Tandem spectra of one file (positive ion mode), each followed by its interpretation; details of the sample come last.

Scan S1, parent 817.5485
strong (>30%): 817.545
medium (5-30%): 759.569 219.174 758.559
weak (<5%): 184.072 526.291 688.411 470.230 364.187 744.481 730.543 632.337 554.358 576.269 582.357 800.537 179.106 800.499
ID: Best ion formula, uncertain: C48H73N4O7+. This scan alone may not settle the call. Retention time: 351 s.

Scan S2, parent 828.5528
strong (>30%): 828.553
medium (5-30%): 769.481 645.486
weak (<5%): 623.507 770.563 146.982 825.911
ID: Composition C46H80NNaO8P+; not identified further. Retention time: 363 s.

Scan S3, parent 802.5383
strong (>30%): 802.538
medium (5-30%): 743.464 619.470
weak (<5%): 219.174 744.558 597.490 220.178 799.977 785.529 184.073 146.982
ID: Probably PC 36:5, C44H78NO8P, as [M+Na]+. Retention time: 360 s.
Peaks:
- 219.174 C15H23O+
- 743.464 C41H69NaO8P+ (loss of C3H9N)
- 802.538 C44H78NNaO8P+ precursor

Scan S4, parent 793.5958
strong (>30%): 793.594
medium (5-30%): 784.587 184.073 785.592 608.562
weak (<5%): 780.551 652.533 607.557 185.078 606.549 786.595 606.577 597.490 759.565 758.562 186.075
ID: Best ion formula, uncertain: C46H83NO7P+. What was isolated is the M+1 isotope of that ion. Retention time: 391 s.

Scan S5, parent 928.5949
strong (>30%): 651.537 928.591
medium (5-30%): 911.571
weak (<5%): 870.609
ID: Tentatively the lipid PI 40:6 (C49H83O13P, [M+NH4]+). This scan alone may not settle the call. Retention time: 348 s.
Peaks:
- 651.537 C36H75O9+
- 928.591 C49H87NO13P+ precursor

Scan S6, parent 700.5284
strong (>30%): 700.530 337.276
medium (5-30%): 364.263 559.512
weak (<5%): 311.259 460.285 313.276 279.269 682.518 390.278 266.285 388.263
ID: Tentatively the lipid PE O-34:3 (C39H74NO7P, [M+H]+). Retention time: 408 s.
Peaks:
- 311.259 C19H35O3+
- 337.276 C24H35N+•
- 364.263 C25H34NO+
- 700.530 C39H75NO7P+ precursor

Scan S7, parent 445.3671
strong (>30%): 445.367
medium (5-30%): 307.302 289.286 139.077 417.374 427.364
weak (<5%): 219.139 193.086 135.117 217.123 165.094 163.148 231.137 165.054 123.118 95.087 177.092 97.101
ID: Low-mass fragments fit 163.148 C12H19+, 135.117 C10H15+, 97.101 C7H13+. No formula scored well. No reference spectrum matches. Retention time: 407 s.

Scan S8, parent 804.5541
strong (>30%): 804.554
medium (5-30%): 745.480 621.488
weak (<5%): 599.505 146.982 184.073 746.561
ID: C44H80NNaO8P+; most likely C44H80NO8P as [M+Na]+. No structure assigned. Likely class: Glycerophospholipids. Retention time: 366 s.
Peaks:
- 146.982 C2H5NaO4P+
- 621.488 C41H65O4+
- 745.480 C41H71NaO8P+ (loss of C3H9N)
- 804.554 C44H80NNaO8P+ precursor

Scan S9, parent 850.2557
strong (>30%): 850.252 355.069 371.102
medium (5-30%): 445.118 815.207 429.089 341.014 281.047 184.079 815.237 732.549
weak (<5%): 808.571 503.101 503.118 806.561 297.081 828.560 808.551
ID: Reads as siloxane background ion. Retention time: 374 s.

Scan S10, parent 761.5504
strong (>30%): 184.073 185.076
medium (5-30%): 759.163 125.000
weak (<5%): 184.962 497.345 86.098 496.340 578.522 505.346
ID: Best ion formula, uncertain: C41H79NO9P+. Retention time: 411 s.

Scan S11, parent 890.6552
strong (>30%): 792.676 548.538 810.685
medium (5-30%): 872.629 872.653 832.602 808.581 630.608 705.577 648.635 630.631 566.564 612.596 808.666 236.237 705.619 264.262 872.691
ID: Losses from the precursor: HPO3 to 810.685, H3PO4 to 792.676. No formula scored well. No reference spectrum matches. Retention time: 397 s.

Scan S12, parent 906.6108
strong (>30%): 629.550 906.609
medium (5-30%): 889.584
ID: Tentatively the lipid PI 38:3 (C47H85O13P, [M+NH4]+). Retention time: 369 s.
Peaks:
- 629.550 C41H73O4+
- 906.609 C47H89NO13P+ precursor

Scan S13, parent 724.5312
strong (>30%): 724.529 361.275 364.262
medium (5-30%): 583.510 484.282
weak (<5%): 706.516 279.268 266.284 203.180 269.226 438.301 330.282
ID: Tentatively the lipid PE O-36:5 (C41H74NO7P, [M+H]+). Retention time: 405 s.
Peaks:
- 203.180 C15H23+
- 266.284 C18H36N+
- 269.226 C20H29+
- 279.268 C19H35O+
- 361.275 C23H37O3+
- 484.282 C25H43NO6P+
- 583.510 C39H67O3+
- 706.516 C41H73NO6P+ (loss of H2O)
- 724.529 C41H75NO7P+ precursor

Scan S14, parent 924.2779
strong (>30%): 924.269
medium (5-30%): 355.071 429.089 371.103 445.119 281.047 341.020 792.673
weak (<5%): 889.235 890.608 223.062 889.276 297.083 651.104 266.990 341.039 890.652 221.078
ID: Reads as siloxane background ion. Retention time: 407 s.

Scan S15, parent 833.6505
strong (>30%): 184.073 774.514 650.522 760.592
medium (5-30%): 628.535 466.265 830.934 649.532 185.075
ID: Tentatively the lipid SM 44:6;O2 (C49H89N2O6P, [M+H]+). Retention time: 409 s.

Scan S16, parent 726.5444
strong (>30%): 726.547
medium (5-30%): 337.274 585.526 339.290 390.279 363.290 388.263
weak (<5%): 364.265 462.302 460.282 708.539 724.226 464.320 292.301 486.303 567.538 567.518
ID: No formula scored well. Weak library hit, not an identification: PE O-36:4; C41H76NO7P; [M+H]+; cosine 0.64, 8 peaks. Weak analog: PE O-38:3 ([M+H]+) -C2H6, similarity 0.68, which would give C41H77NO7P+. Retention time: 418 s.

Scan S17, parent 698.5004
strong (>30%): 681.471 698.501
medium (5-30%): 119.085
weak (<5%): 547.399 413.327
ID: Best ion formula, uncertain: C42H68NO7+. Retention time: 372 s.
Candidates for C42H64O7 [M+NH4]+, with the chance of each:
- CCCCCCCCCCCCCCCCCC(=O)OCC(O)C1OC(c2ccc(C)c(C)c2)OC2COC(c3ccc(C)c(C)c3)OC21: 0.14
- not listed: 0.86
Peaks:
- 119.085 C9H11+
- 547.399 C33H55O6+
- 681.471 C42H65O7+ (loss of NH3)
- 698.501 C42H68NO7+ precursor

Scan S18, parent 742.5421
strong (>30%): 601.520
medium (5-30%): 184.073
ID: Best ion formula, uncertain: C41H77NO8P+. Likely class: Glycerophospholipids. Retention time: 397 s.
Peaks:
- 184.073 C5H15NO4P+
- 601.520 C39H69O4+

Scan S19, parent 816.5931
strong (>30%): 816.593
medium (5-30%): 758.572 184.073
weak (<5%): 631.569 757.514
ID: Composition C48H83NO7P+; not identified further. Retention time: 401 s.

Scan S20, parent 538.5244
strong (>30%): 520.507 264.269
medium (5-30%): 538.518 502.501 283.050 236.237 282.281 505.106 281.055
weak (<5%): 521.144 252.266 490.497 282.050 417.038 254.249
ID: Tentatively the lipid Cer 34:1;O2 (C34H67NO3, [M+H]+). Another ion of the same compound would help confirm this. Retention time: 415 s.
Peaks:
- 236.237 C16H30N+
- 264.269 C18H34N+
- 520.507 C34H66NO2+ (loss of H2O)
- 538.518 C34H68NO3+ precursor

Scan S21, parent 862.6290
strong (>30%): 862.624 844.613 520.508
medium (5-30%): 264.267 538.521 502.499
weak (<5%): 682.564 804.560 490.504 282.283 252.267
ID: Tentatively the lipid Hex2Cer 34:1;O2 (C46H87NO13, [M+H]+). Retention time: 356 s.
Peaks:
- 264.267 C18H34N+
- 502.499 C34H64NO+
- 520.508 C34H66NO2+
- 538.521 C34H68NO3+
- 682.564 C40H76NO7+
- 844.613 C46H86NO12+ (loss of H2O)
- 862.624 C46H88NO13+ precursor

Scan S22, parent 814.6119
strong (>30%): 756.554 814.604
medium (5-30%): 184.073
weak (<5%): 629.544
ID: Best ion formula, uncertain: C47H86NNaO6P+. Another ion of the same compound would help confirm this. Some main peaks are unassigned, so the spectrum may be mixed. Retention time: 356 s.

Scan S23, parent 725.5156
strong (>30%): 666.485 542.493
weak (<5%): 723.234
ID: Best ion formula, uncertain: C41H74O8P+. This scan alone may not settle the call. Retention time: 350 s.

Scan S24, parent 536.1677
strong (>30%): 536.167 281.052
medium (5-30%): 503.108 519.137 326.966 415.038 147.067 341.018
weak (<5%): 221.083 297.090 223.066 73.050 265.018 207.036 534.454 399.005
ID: Reads as siloxane background ion. Retention time: 415 s.

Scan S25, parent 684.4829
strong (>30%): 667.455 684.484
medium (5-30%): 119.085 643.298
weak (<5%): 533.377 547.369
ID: Losses from the precursor: NH3 to 667.455. Low-mass fragments fit 119.085 C9H11+. No formula scored well. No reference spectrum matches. Retention time: 350 s.

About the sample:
Run type: pooled QC
Title: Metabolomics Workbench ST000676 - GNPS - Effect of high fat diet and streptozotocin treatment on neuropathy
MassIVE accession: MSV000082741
